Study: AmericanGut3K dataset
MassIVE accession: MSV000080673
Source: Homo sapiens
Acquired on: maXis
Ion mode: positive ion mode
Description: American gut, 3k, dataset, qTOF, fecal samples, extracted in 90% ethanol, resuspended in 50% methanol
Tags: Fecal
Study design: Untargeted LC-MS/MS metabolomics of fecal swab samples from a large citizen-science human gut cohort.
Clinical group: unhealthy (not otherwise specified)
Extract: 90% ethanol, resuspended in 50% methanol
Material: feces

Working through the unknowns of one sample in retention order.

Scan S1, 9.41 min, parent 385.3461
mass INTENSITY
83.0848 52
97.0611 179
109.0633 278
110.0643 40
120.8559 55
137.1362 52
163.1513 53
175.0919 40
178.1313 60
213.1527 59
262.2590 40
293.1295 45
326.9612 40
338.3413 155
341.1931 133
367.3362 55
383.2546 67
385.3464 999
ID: Ion formula probably C27H45O+.

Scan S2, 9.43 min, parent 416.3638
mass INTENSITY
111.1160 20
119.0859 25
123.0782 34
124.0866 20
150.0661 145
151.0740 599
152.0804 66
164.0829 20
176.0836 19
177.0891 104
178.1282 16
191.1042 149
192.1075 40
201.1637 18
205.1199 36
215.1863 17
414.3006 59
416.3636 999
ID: Formula candidates: C26H46N3O+, score 0.11. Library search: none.

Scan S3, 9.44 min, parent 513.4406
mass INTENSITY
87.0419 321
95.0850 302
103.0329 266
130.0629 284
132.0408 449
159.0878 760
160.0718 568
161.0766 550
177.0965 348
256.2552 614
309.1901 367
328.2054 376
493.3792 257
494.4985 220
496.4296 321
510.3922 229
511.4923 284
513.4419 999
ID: Ion formula probably C33H57N2O2+. This scan alone may not settle the call. Some main peaks are unassigned, so the spectrum may be mixed.

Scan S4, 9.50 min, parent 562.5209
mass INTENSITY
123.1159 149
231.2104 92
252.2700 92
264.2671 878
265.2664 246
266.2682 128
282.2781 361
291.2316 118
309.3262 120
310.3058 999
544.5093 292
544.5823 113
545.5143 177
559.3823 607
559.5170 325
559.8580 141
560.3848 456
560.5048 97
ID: Neutral losses: H2O to 544.5093. Peaks explained: 310.3058 C20H40NO+, 264.2671 C18H34N+. A weak lead: Cer 36:3;O2, C36H67NO3, [M+H]+. (p = 0.58)

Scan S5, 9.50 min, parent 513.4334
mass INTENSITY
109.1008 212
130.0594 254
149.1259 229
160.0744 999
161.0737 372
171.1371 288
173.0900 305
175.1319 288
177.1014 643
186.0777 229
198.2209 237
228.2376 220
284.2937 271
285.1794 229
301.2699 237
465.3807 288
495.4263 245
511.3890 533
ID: [M+H]+ of C33H56N2O2; a weak lead is N-[2-(5-hydroxy-1H-indol-3-yl)ethyl]tricosanamide, CCCCCCCCCCCCCCCCCCCCCCC(=O)NCCc1c[nH]c2ccc(O)cc12 or something close to it. Likely class: Indoles and derivatives. This scan alone may not settle the call. (p = 0.68).
Chance of each structure for C33H56N2O2 [M+H]+: N-[2-(5-hydroxy-1H-indol-3-yl)ethyl]tricosanamide, CCCCCCCCCCCCCCCCCCCCCCC(=O)NCCc1c[nH]c2ccc(O)cc12: 35%; something else: 65%

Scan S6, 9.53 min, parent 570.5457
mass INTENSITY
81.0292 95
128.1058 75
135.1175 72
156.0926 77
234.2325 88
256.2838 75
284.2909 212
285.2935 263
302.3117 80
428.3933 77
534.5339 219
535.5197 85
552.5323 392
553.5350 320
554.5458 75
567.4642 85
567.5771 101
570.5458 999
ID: Neutral losses: H2O to 552.5323. Assigned ions: 552.5323 C35H70NO3+, 284.2909 C18H38NO+, 128.1058 C7H14NO+. A weak lead: Cer 35:0;O3, C35H71NO4, [M+H]+.

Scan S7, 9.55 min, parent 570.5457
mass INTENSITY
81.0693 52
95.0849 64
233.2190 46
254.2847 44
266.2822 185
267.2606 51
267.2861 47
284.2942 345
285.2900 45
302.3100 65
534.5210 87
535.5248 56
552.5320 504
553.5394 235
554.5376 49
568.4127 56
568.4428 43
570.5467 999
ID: Neutral losses: H2O to 552.5320, 2 H2O to 534.5210. Formula candidates: C35H72NO4+, score 0.94. The first would be C35H71NO4 as [M+H]+. Under C35H72NO4+: fragment formulas: 552.5320 C35H70NO3+, 284.2942 C18H38NO+, 266.2822 C18H36N+. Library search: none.

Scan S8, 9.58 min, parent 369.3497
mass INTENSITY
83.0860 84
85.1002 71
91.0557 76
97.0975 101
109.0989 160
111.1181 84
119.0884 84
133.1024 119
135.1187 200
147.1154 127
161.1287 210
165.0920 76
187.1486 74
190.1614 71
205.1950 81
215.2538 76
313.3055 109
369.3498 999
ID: Assigned ions: 205.1950 C15H25+, 147.1154 C11H15+, 109.0989 C8H13+, 83.0860 C6H11+. Ion formula probably C27H45+. May be an in-source fragment.
